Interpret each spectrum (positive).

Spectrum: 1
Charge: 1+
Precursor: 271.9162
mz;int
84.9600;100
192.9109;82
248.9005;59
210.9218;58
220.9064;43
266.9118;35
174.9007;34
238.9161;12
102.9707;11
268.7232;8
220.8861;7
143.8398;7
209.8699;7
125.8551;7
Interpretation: Reads as inorganic or metal-containing ion. tR 0.2 min.

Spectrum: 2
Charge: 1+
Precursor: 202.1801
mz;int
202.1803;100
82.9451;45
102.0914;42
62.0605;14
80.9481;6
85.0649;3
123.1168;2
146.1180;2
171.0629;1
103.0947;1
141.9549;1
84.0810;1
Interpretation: [M+H]+ of C11H23NO2, probably 4-Hydroxy-1-(2-hydroxyethyl)-2,2,6,6-tetramethylpiperidine, CC1(C)CC(O)CC(C)(C)N1CCO. tR 0.3 min.
Candidates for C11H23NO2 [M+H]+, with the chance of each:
- 4-Hydroxy-1-(2-hydroxyethyl)-2,2,6,6-tetramethylpiperidine, CC1(C)CC(O)CC(C)(C)N1CCO 72%
- 1-(2-hydroxyethyl)-2,2,5,6-tetramethylpiperidin-4-ol, CC1C(O)CC(C)(C)N(CCO)C1C 4%
- 1-(2-hydroxyethyl)-2,2,5,5-tetramethylpiperidin-4-ol, CC1(C)CN(CCO)C(C)(C)CC1O 4%
- other 20%
Peaks:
- 62.0605 = C2H8NO+
- 85.0649 = C5H9O+
- 102.0914 = C5H12NO+
- 123.1168 = C9H15+ (C2H9NO2 lost)
- 202.1803 = C11H24NO2+ (precursor)

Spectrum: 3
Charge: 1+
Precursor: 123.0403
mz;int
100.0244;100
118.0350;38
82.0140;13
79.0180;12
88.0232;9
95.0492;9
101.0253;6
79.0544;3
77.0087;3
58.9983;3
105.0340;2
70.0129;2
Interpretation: Probably not a sample metabolite as such: magnesium adduct ion, MgC4H7N2O+. tR 0.2 min.

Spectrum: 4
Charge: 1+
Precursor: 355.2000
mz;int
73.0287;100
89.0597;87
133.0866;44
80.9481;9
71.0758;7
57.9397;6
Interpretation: Small ions: 133.0866 C6H13O3+, 89.0597 C4H9O2+, 73.0287 C3H5O2+. Commonly read as 133.0866 (polyethylene glycol unit), 89.0597 (polyethylene glycol unit), though other structures fit. Formula: undetermined. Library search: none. tR 0.2 min.

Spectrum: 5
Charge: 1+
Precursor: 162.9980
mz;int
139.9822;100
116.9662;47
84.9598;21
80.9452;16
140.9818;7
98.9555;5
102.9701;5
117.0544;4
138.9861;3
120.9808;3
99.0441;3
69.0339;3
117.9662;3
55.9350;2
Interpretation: Reads as inorganic or metal-containing ion. This scan alone may not settle the call. tR 0.1 min.

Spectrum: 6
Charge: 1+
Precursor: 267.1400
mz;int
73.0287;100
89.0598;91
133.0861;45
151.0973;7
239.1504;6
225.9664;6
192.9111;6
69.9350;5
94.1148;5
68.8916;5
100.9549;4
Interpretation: Small ions: 89.0598 C4H9O2+, 73.0287 C3H5O2+. Commonly read as 89.0598 (polyethylene glycol unit), though other structures fit. Formula: undetermined. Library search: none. tR 0.1 min.

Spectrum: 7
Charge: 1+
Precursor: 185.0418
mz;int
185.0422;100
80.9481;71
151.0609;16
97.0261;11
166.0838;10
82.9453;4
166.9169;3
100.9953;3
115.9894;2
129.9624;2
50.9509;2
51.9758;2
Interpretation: Tentative composition C6H10NaO5+. This scan alone may not settle the call. tR 0.2 min.

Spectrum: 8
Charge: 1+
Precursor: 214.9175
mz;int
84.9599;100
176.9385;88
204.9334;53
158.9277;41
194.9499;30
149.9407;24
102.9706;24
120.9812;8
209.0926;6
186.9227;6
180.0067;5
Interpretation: Reads as inorganic or metal-containing ion. tR 0.2 min.

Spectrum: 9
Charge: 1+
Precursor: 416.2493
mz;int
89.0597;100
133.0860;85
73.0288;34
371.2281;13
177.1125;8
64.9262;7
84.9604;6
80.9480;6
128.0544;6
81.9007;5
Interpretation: Ion C17H38NO10+, likely [M+NH4]+ of C17H34O10; structure open. Likely class: Carboxylic acids and derivatives. tR 0.2 min.
Candidates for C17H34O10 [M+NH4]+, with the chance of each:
- O=COCCOCCOCCOCCOCCOCCOCCOCCO (in silico) 21%
- other 79%
Peaks:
- 73.0288 = C3H5O2+
- 89.0597 = C4H9O2+
- 133.0860 = C6H13O3+
- 177.1125 = C8H17O4+
- 371.2281 = C16H35O9+ (CH3NO lost)

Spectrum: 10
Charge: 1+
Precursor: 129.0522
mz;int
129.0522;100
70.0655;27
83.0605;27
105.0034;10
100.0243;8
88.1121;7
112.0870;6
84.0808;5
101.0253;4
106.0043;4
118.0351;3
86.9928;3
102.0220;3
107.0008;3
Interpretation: Probably not a sample metabolite as such: magnesium adduct ion, MgC6H10Na+. tR 0.3 min.

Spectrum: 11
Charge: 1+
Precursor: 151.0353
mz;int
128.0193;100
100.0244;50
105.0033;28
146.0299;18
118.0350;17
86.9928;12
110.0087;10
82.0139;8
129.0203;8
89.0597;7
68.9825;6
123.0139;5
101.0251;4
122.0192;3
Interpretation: Probably not a sample metabolite as such: magnesium adduct ion, MgC5H7N2O2+. tR 0.2 min.

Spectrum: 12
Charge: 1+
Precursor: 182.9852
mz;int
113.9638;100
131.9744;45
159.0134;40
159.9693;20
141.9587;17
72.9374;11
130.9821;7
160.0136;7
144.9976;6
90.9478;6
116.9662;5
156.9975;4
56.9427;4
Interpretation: Reads as inorganic or metal-containing ion. tR 0.3 min.

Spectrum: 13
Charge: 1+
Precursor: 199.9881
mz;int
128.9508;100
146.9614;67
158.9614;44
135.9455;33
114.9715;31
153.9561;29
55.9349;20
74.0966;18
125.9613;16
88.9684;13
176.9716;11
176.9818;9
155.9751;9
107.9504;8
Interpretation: Reads as inorganic or metal-containing ion. tR 0.1 min.

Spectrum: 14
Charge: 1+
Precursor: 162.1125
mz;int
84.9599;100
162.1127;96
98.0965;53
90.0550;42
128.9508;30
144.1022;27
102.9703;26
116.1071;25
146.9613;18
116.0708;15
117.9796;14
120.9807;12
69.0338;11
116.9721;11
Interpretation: Tentative composition C7H16NO3+. tR 0.3 min.

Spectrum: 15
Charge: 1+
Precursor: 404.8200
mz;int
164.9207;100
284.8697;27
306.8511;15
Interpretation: Reads as inorganic or metal-containing ion. tR 0.3 min.

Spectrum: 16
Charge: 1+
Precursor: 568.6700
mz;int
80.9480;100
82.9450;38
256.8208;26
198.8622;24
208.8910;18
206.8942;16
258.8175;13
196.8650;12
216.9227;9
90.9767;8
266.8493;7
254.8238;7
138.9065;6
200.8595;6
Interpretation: Reads as inorganic or metal-containing ion. tR 0.3 min.

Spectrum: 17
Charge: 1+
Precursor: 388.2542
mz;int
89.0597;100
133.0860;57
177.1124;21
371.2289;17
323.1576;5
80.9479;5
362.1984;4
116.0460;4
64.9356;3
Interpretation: [M+NH4]+ of C16H34O9, probably Octaethylene glycol, OCCOCCOCCOCCOCCOCCOCCOCCO. tR 0.1 min.
Candidates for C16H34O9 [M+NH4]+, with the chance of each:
- Octaethylene glycol, OCCOCCOCCOCCOCCOCCOCCOCCO 89%
- other 11%
Peaks:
- 89.0597 = C4H9O2+ from *CCOCCO
- 133.0860 = C6H13O3+ from *CCOCCOCCO
- 177.1124 = C8H17O4+ from *CCOCCOCCOCCO
- 371.2289 = C16H35O9+ (NH3 lost)

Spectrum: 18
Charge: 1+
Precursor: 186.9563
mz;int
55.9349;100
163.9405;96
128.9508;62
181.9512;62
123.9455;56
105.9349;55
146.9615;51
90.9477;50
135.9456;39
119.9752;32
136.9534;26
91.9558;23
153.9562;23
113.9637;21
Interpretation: Reads as inorganic or metal-containing ion. tR 0.1 min.

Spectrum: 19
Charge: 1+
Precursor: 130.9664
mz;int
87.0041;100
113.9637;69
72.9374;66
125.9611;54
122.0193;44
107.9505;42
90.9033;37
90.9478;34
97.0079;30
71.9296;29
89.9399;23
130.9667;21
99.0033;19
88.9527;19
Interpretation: Probably not a sample metabolite as such: iron adduct ion, FeC2H5NO2+. tR 0.1 min.

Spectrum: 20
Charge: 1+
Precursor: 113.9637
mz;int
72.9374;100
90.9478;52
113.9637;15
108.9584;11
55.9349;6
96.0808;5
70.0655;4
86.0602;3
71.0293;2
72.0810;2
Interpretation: Probably not a sample metabolite as such: iron adduct ion, FeC2H4NO+. tR 0.1 min.

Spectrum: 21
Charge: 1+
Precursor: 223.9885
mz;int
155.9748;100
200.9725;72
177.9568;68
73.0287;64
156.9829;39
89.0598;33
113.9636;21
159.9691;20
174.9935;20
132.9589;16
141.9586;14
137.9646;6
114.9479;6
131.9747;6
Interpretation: Reads as inorganic or metal-containing ion. tR 0.2 min.

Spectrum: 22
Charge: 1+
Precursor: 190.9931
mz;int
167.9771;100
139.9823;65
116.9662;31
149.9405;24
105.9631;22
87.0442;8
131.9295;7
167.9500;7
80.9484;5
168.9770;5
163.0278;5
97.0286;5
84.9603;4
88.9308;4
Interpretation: Reads as inorganic or metal-containing ion. tR 0.2 min.

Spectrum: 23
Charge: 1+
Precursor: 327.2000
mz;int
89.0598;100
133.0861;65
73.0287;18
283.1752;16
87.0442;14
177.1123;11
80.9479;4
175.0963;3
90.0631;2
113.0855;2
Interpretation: [M+H]+ of C14H30O8, probably heptaethylene glycol, OCCOCCOCCOCCOCCOCCOCCO. tR 0.1 min.
Candidates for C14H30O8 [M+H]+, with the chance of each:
- heptaethylene glycol, OCCOCCOCCOCCOCCOCCOCCO 74%
- other 26%
Peaks:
- 73.0287 = C3H5O2+
- 87.0442 = C4H7O2+
- 89.0598 = C4H9O2+ from *CCOCCO
- 133.0861 = C6H13O3+ from *CCOCCOCCO
- 177.1123 = C8H17O4+ from *CCOCCOCCOCCO
- 283.1752 = C12H27O7+ (C2H4O lost)

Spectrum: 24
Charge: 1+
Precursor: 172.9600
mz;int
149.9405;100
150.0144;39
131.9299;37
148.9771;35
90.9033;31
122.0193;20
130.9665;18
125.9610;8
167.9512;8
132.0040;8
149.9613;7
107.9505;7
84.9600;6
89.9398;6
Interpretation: Reads as inorganic or metal-containing ion. tR 0.2 min.

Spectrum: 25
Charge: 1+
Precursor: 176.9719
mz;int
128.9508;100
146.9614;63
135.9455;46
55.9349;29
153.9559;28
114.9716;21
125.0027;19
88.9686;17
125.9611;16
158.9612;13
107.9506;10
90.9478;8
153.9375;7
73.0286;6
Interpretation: Reads as inorganic or metal-containing ion. tR 0.1 min.

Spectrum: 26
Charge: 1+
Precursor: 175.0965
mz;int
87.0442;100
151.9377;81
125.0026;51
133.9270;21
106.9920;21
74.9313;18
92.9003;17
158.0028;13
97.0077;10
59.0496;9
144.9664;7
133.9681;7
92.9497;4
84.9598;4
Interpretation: The ion is C8H15O4+. This scan alone may not settle the call. Some main peaks are unassigned, so the spectrum may be mixed. tR 0.2 min.

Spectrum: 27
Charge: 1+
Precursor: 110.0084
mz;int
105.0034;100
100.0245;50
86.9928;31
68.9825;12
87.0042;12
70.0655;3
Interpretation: Probably not a sample metabolite as such: magnesium adduct ion, MgC3H4NO2+. tR 0.2 min.

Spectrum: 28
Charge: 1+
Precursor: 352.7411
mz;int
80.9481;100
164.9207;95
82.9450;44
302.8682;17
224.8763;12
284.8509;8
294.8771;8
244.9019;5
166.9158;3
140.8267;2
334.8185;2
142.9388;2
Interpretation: Reads as inorganic or metal-containing ion. tR 0.3 min.

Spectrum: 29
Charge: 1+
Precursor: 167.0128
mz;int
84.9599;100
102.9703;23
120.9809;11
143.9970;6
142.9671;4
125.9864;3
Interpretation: Reads as inorganic or metal-containing ion. tR 0.1 min.

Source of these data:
Source given for the study: environmental samples
MS platform: Q Exactive
Preparation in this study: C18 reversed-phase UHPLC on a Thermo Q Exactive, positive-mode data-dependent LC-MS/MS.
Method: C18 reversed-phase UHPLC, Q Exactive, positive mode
Dataset: EMP 500 Metabolomics
